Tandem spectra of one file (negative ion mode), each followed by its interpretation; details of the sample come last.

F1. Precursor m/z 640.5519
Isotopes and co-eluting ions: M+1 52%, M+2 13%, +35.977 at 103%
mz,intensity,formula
301.2884,5,
366.3383,7,C23H44NO2-
377.7303,5,
386.9633,5,
580.5316,100,C36H70NO4-
581.5346,16,
Assignment: Probably Cer 36:1;O3, C36H71NO4, as [M+CH3COO]-. Observed at 15.0 min. CE 30.

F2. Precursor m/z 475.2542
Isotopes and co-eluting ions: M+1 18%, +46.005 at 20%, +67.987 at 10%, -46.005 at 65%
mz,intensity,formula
59.0139,100,C2H3O2-
87.0089,22,C3H3O3-
92.8622,25,
Assignment: Composition C23H39O10-; not identified further. A better scan would help confirm this. Observed at 15.0 min. CE 30.

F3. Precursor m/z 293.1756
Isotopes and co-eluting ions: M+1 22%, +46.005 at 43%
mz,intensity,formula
104.0325,25,
193.1603,100,C13H21O-
249.1866,51,C16H25O2-
293.1764,62,C17H25O4- precursor
Assignment: Ion C17H25O4-, likely [M-H]- of C17H26O4; structure open. Observed at 15.0 min. CE 30.
Possible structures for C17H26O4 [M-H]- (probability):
  CC(C(=O)O)C(=O)OC1(C(C)C)C2CC3CC(C2)CC1C3 9%
  CC(C(=O)O)C(=O)OC1(C(C)C)CC2CC1C1CCCC21 5%
  other 86%

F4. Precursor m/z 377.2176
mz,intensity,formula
57.0343,41,C3H5O-
59.0141,100,C2H3O2-
81.9611,46,
126.9000,46,
Assignment: Tentative composition C18H33O8-. The spectrum may be mixed. Observed at 15.0 min. CE 30.

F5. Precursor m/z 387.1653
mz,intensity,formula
59.0138,100,C2H3O2-
87.0089,21,C3H3O3-
113.0617,19,C6H9O2-
139.0760,21,C8H11O2-
143.0699,18,
147.9885,17,
155.9993,17,
188.0439,19,
322.0768,18,
Assignment: Composition C18H27O9-; not identified further. A better scan would help confirm this. The spectrum may be mixed. Observed at 15.0 min. CE 30.

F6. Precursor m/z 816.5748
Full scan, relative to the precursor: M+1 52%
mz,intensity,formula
168.0438,17,C4H11NO4P-
267.2326,37,C17H31O2-
283.2645,19,C18H35O2-
295.2641,53,C19H35O2-
300.0441,4,
311.2962,10,C20H39O2-
382.7460,4,
743.6086,100,
816.5753,25,C44H83NO10P- precursor
Assignment: Composition C44H83NO10P-; not identified further. Class: Glycerophospholipids. Observed at 15.0 min. CE 30.

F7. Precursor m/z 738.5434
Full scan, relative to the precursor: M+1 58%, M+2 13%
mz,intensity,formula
279.2325,7,C18H31O2-
291.2337,4,C19H31O2-
305.2485,100,C20H33O2-
306.2511,5,
432.2882,3,
450.2996,12,C22H45NO6P-
738.5463,9,C42H77NO7P- precursor
Assignment: Tentative composition C42H77NO7P-. Observed at 15.0 min. CE 30.

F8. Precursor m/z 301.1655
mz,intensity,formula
59.0139,100,C2H3O2-
93.9412,20,
301.1672,23,C15H25O6- precursor
Assignment: Composition C15H25O6-; not identified further. A better scan would help confirm this. The spectrum may be mixed. Observed at 15.0 min. CE 30.

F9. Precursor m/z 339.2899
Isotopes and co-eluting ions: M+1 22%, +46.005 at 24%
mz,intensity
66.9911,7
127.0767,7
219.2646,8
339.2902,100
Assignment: Composition C21H39O3-; not identified further. A better scan would help confirm this. Observed at 15.0 min. CE 30.

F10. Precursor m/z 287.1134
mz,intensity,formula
59.0138,100,C2H3O2-
71.0140,4,C3H3O2-
113.0610,4,
185.9646,5,
203.9730,10,
227.9740,11,
287.1149,9,C13H19O7- precursor
Assignment: Tentative composition C13H19O7-. The spectrum may be mixed. Observed at 15.0 min. CE 30.

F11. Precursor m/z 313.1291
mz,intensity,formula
59.0139,100,C2H3O2-
87.0089,37,C3H3O3-
91.0223,50,
310.2356,20,
Assignment: Tentative composition C15H21O7-. This ion alone may not settle the call. The spectrum may be mixed. Observed at 15.0 min. CE 30.

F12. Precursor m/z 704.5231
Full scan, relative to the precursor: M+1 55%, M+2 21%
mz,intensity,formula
219.8513,16,
255.2320,92,C16H31O2-
269.2488,100,C17H33O2-
320.8519,17,
321.7301,16,
Assignment: Probably PE 33:0, C38H76NO8P, as [M-H]-. Observed at 15.0 min. CE 30.

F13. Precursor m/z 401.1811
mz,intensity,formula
59.0139,100,C2H3O2-
71.0087,17,
75.0721,15,
127.8529,15,
212.2363,13,
Assignment: Tentative composition C19H29O9-. The spectrum may be mixed. Observed at 15.0 min. CE 30.

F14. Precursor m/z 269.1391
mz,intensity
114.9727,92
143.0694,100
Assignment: Tentative composition C14H21O5-. This ion alone may not settle the call. The spectrum may be mixed. Observed at 15.0 min. CE 30.

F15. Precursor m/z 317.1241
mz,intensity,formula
57.0347,32,C3H5O-
59.0139,100,C2H3O2-
87.0090,23,C3H3O3-
99.0452,62,C5H7O2-
143.0717,17,C7H11O3-
167.9362,17,
290.2221,13,
Assignment: Tentative composition C14H21O8-. The spectrum may be mixed. Observed at 15.0 min. CE 30.

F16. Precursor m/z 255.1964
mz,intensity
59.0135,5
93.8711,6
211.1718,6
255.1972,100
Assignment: Tentative composition C15H27O3-. The spectrum may be mixed. Observed at 15.0 min. CE 30.

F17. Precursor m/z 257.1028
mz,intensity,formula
59.0141,50,C2H3O2-
87.0090,54,C3H3O3-
127.0768,39,C7H11O2-
153.0922,43,C9H13O2-
163.2081,31,
193.1048,29,
195.1743,39,
213.1140,40,C11H17O4-
257.1035,100,C12H17O6- precursor
Assignment: Tentative composition C12H17O6-. The spectrum may be mixed. Observed at 15.0 min. CE 30.

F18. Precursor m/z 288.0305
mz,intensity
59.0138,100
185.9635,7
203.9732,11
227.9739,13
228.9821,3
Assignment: Tentative formulas, best first: C11H12Cl2N3O2-, score 0.57. The first would be C11H13Cl2N3O2 as [M-H]-. If C11H12Cl2N3O2-: fragment formulas: 227.9739 C8H4Cl2N3O-, 203.9732 C6H4Cl2N3O-, 185.9635 C6H2Cl2N3-, 59.0138 C2H3O2-. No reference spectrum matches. The spectrum may be mixed. Observed at 15.0 min. CE 30.

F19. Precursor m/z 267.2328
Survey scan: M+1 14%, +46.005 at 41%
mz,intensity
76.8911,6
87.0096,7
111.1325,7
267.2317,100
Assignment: Tentative composition C17H31O2-. This ion alone may not settle the call. Observed at 15.0 min. CE 30.

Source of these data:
Organism or sample type: Caenorhabditis elegans
MS platform: Thermo Orbitrap ID-X Tribrid
Preparation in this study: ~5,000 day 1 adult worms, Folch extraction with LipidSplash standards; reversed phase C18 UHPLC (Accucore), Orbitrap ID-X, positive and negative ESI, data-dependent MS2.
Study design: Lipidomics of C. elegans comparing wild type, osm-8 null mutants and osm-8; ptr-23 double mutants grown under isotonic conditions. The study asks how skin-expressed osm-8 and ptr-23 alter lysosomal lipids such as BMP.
Sample: medium: NGM plates with OP50, 51 mM NaCl; time: day 1 adult; genotype: wild type; method: negative mode lipidomics, C18; material: whole worms (day 1 adults)
Data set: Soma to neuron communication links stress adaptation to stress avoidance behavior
